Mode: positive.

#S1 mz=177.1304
strong (>30%): 91.0545 [C7H7+ (loss of C5H10O)] 115.0547 [C9H7+ (loss of C3H10O)] 133.0641 [C9H9O+ (loss of C3H8)] 143.0479 161.0595
medium (5-30%): 65.0382 [C5H5+ (loss of C7H12O)] 77.0381 [C6H5+ (loss of C6H12O)] 105.0706 [C8H9+ (loss of C4H8O)] 120.0565 [C8H8O+•] 177.1272 [precursor]
Identity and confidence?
Ion C12H17O+, likely [M+H]+ of C12H16O; structure open. This scan alone may not settle the call. Estimated probability 0.78. RT = 304 s

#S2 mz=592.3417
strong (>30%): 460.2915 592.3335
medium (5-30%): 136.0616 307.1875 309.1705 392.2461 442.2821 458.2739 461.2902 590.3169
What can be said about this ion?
Precursor loses C5H8O4 to 460.2915. RT = 307 s

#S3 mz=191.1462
strong (>30%): 91.0541 [C7H7+ (loss of C6H12O)] 105.0698 [C8H9+ (loss of C5H10O)] 107.0855 [C8H11+ (loss of C5H8O)] 115.0546 123.0806 [C8H11O+ (loss of C5H8)] 128.0622 131.0850 [C10H11+ (loss of C3H8O)] 133.1013 [C10H13+ (loss of C3H6O)] 173.1329 [C13H17+ (loss of H2O)] 191.1436 [precursor]
Which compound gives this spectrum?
Composition C13H19O+; not identified further. This scan alone may not settle the call. Estimated probability 0.93. RT = 313 s

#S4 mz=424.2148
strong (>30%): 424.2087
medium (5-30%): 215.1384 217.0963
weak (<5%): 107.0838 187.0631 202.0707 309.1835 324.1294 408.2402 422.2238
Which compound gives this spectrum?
Composition C23H31NNaO5+; not identified further. Another ion of the same compound would help confirm this. RT = 324 s

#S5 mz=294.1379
strong (>30%): 103.0538 [C8H7+ (loss of C7H13NO5)] 105.0686 [C8H9+ (loss of C7H11NO5)] 129.0695 [C10H9+ (loss of C5H11NO5)] 133.0994 173.1327 [C13H17+ (loss of C2H3NO5)] 177.0538 [C10H9O3+ (loss of C5H11NO2)] 191.1428 [C13H19O+ (loss of C2HNO4)] 276.1245 277.1257 292.1926
Which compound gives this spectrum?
Best ion formula, uncertain: C15H20NO5+. Estimated probability 0.61. RT = 324 s

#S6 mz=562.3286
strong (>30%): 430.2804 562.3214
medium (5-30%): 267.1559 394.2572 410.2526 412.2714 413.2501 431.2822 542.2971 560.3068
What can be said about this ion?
Precursor loses C5H8O4 to 430.2804. RT = 328 s

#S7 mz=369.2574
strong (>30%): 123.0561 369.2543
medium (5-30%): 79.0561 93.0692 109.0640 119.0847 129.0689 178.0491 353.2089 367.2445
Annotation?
Small ions: 129.0689 C10H9+, 119.0847 C9H11+, 93.0692 C7H9+. RT = 328 s

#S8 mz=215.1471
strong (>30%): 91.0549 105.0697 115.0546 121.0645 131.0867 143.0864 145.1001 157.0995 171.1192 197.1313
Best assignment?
Unassigned. RT = 331 s

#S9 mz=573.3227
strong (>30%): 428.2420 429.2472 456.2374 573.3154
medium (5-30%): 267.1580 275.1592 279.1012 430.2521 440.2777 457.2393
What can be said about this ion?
No annotation. RT = 349 s

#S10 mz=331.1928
strong (>30%): 269.1883 [C19H25O+ (loss of CH2O3)]
medium (5-30%): 270.1915 287.1992 [C19H27O2+ (loss of CO2)] 303.1606 [C18H23O4+ (loss of C2H4)] 329.1713
weak (<5%): 125.0955 [C8H13O+] 165.0543 [C9H9O3+ (loss of C11H18O)] 255.1448 311.2262 314.1804
What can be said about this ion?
Ion C20H27O4+, likely [M+H]+ of C20H26O4; structure open. Estimated probability 0.78. RT = 351 s

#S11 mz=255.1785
strong (>30%): 81.0695 [C6H9+ (loss of C12H14O)] 91.0541 [C7H7+ (loss of C11H16O)] 95.0852 [C7H11+ (loss of C11H12O)] 105.0694 [C8H9+ (loss of C10H14O)] 115.0544 [C9H7+ (loss of C9H16O)] 128.0622 [C10H8+•] 129.0693 [C10H9+ (loss of C8H14O)] 131.0846 [C10H11+ (loss of C8H12O)] 141.0692 [C11H9+ (loss of C7H14O)] 227.1800 [C17H23+ (loss of CO)]
Which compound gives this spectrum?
Best ion formula, uncertain: C18H23O+. Another ion of the same compound would help confirm this. Estimated probability 0.78. RT = 352 s

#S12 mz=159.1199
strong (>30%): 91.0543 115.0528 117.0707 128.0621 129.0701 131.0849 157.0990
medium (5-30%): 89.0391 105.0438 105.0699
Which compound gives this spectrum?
Precursor loses C3H6 to 117.0707. RT = 358 s

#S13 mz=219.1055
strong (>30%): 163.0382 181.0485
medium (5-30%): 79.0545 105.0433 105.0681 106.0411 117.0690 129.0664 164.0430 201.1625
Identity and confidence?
Not annotated. RT = 361 s

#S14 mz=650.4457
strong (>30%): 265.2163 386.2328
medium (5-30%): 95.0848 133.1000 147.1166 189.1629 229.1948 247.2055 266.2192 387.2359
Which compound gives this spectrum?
Small ions: 147.1166 C11H15+, 95.0848 C7H11+. RT = 366 s

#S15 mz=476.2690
strong (>30%): 204.0661 [C11H10NO3+] 220.0599 [C11H10NO4+] 266.0661 [C12H12NO6+] 458.2529 [C26H36NO6+ (loss of H2O)]
medium (5-30%): 161.0590 [C10H9O2+] 169.0756 192.0637 221.0630 322.1285 [C16H20NO6+ (loss of C10H18O)] 459.2571
Annotation?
Ion C26H38NO7+, likely [M+H]+ of C26H37NO7; structure open. Estimated probability 0.86. RT = 369 s

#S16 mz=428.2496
strong (>30%): 386.2318 [C23H32NO4+ (loss of C2H2O)] 387.2351
medium (5-30%): 150.0543 [C8H8NO2+] 177.0651 178.0503 [C9H8NO3+] 179.0569 [C9H9NO3+•] 428.2436 [precursor]
weak (<5%): 205.0727 222.0758 388.2404
Which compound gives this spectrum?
Ion C25H34NO5+, likely [M+H]+ of C25H33NO5; structure open. Likely class: Isoindoles and derivatives. Estimated probability 0.90. RT = 370 s

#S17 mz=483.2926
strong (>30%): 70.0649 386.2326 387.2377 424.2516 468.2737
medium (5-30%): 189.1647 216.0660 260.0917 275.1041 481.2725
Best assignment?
Formula candidates: C25H43N2O5S+ (score 0.26, explains 93%). Small ions: 70.0649 C4H8N+. Often a marker: 70.0649 (proline immonium); isomers are possible. RT = 376 s

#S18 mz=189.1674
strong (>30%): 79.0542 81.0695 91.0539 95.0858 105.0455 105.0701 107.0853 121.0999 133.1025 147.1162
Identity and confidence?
Precursor loses C4H8 to 133.1025. RT = 379 s

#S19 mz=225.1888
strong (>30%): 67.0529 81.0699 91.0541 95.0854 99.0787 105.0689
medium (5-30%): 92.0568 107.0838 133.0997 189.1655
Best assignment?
Best ion formula, uncertain: C14H25O2+. Another ion of the same compound would help confirm this. RT = 379 s

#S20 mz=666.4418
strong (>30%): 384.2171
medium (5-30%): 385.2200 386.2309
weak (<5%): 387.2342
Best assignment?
Formula candidates: C40H60NO7+ (score 0.19, explains 100%). RT = 382 s

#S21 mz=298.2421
strong (>30%): 91.0533 [C7H7+] 95.0860 [C7H11+] 97.1002 [C7H13+] 105.0704 [C8H9+ (loss of C9H23NO3)] 107.0857 [C8H11+ (loss of C9H21NO3)] 121.1033 135.0781 135.1174 [C10H15+ (loss of C7H17NO3)] 187.1479 [C14H19+ (loss of C3H13NO3)] 189.1632 [C14H21+ (loss of C3H11NO3)]
What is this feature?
Best ion formula, uncertain: C17H32NO3+. Estimated probability 0.59. RT = 388 s

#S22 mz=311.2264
strong (>30%): 81.0698 [C6H9+] 91.0537 [C7H7+] 105.0699 [C8H9+] 117.0699 [C9H9+ (loss of C10H18N4)] 119.0854 [C9H11+ (loss of C10H16N4)] 131.0849 [C10H11+ (loss of C9H16N4)] 133.1009 [C10H13+ (loss of C9H14N4)] 145.1010 [C11H13+ (loss of C8H14N4)] 159.1166 [C12H15+ (loss of C7H12N4)] 229.1941 [C17H25+ (loss of C2H2N4)]
What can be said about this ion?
Best ion formula, uncertain: C19H27N4+. Estimated probability 0.63. RT = 392 s

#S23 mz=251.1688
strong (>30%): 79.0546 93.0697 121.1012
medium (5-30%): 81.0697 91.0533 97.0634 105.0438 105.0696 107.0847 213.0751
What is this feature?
Unknown. RT = 403 s

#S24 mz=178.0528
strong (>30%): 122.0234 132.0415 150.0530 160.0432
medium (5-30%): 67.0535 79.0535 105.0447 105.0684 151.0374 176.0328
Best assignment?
Composition C9H8NO3+; not identified further. Possibly formed in the source. RT = 405 s

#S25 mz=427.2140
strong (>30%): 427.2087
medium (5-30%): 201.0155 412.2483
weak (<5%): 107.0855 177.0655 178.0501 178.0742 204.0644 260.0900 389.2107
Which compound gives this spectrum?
Small ions: 107.0855 C8H11+. RT = 407 s

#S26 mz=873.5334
strong (>30%): 370.2376 [C23H32NO3+] 470.2902 [C28H40NO5+] 486.2847 [C28H40NO6+] 487.2882 488.2996 [C28H42NO6+]
medium (5-30%): 178.0490 [C9H8NO3+] 388.2476 [C23H34NO4+] 440.2789 [C27H38NO4+] 452.2798 [C28H38NO4+] 471.2912
Best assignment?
Best ion formula, uncertain: C51H73N2O10+. Estimated probability 0.58. RT = 407 s.
Candidates for C51H72N2O10 [M+H]+, with the chance of each: 0.16 CC(C)=CCCC(C)=CCCC1(C)Oc2c(c(O)cc3c2CN(CCCC(C(=O)O)N2Cc4c(cc(O)c5c4OC(C)(CCC=C(C)CCC=C(C)C)C(O)C5)C2O)C3O)CC1O | 0.84 other

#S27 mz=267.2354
strong (>30%): 67.0540 [C5H7+] 81.0695 [C6H9+ (loss of C11H22O2)] 91.0539 [C7H7+ (loss of C10H24O2)] 95.0853 [C7H11+ (loss of C10H20O2)] 105.0692 [C8H9+ (loss of C9H22O2)] 107.0864 109.1001 [C8H13+ (loss of C9H18O2)] 135.1167 [C10H15+ (loss of C7H16O2)] 147.1160 214.0865
Best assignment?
Ion C17H31O2+, likely [M+H]+ of C17H30O2; structure open. Estimated probability 0.72. RT = 408 s

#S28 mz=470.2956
strong (>30%): 216.0653 [C12H10NO3+] 260.0922 [C14H14NO4+] 452.2776 [C28H38NO4+ (loss of H2O)] 470.2899 [precursor]
medium (5-30%): 178.0494 [C9H8NO3+] 190.0487 [C10H8NO3+] 192.0653 [C10H10NO3+] 204.0648 [C11H10NO3+] 217.0707 453.2805
Which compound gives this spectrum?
Ion C28H40NO5+, likely [M+H]+ of C28H39NO5; structure open. Estimated probability 0.72. RT = 411 s.
Candidates for C28H39NO5 [M+H]+, with the chance of each: 0.09 CC1CCC2C(C)(C)CCCC2(C)C12Cc1c(O)cc3c(c1O2)CN(CCCCC(=O)O)C3=O (in silico) | 0.06 CC(C)=CCCC(C)=CCCC(C)=CCc1c(O)cc2c(c1O)CN(CCCCC(=O)O)C2=O (in silico) | 0.85 other

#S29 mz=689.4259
strong (>30%): 689.4212 [precursor]
medium (5-30%): 303.1932 410.2303 645.3925
weak (<5%): 178.0485 [C9H8NO3+] 370.2349 407.1841 [C12H28N6NaO8+] 585.3743 629.3975 [C31H54N6NaO6+ (loss of C2H4O2)] 646.3995
What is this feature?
Best ion formula, uncertain: C33H58N6NaO8+. Estimated probability 0.57. RT = 412 s.
Candidates for C33H58N6O8 [M+Na]+, with the chance of each: 0.21 CCCCCCC1OC(=O)CNC(=O)C(C(C)O)NC(=O)C(CN)NC(=O)C(C2CCCCC2)NC(=O)C(CCC)N(C)C(=O)C1C | 0.03 CCCC1C(=O)NC(C2CCCCCC2)C(=O)NC(CN)C(=O)NC(C(C)O)C(=O)NCC(=O)OC(CC(C)CC)C(C)C(=O)N1C | 0.76 other

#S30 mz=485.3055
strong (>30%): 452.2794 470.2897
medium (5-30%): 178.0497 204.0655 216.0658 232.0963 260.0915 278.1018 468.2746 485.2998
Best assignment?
Ion C28H41N2O5+, likely [M+H]+ of C28H40N2O5; structure open. RT = 414 s

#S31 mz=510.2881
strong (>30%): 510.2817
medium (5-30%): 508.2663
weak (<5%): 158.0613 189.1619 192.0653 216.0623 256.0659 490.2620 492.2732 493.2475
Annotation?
Best ion formula, uncertain: C28H41NNaO6+. Another ion of the same compound would help confirm this. RT = 415 s

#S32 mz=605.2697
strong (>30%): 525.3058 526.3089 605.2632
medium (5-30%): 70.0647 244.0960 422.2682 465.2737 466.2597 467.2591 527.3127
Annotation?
Precursor loses SO3 to 525.3058. Small ions: 70.0647 C4H8N+. RT = 417 s

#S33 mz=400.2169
strong (>30%): 178.0505 [C9H8NO3+] 192.0285 [C9H6NO4+] 192.0655 [C10H10NO3+] 193.0730 [C10H11NO3+•] 216.0661 [C12H10NO3+ (loss of C11H20O2)]
medium (5-30%): 135.1162 [C10H15+] 177.0199 217.0717 256.0947 [C15H14NO3+ (loss of C8H16O2)] 385.1997
Identity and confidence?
Best ion formula, uncertain: C23H30NO5+. Estimated probability 0.57. RT = 418 s

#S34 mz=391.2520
strong (>30%): 123.0436 [C7H7O2+] 165.0538 [C9H9O3+] 178.0497 179.0531 323.2001 [C22H27O2+ (loss of CH8O3)] 341.2116 [C22H29O3+ (loss of CH6O2)] 359.2214 [C22H31O4+ (loss of CH4O)]
medium (5-30%): 153.0540 [C8H9O3+] 163.0390 [C9H7O3+] 371.2318
Best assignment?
Best ion formula, uncertain: C23H35O5+. Estimated probability 0.81. RT = 420 s

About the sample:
Source: Stachybotrys
MS platform: Xevo G2 Q-Tof
Title: Stachybotrys at
Tags: spirolactans
MassIVE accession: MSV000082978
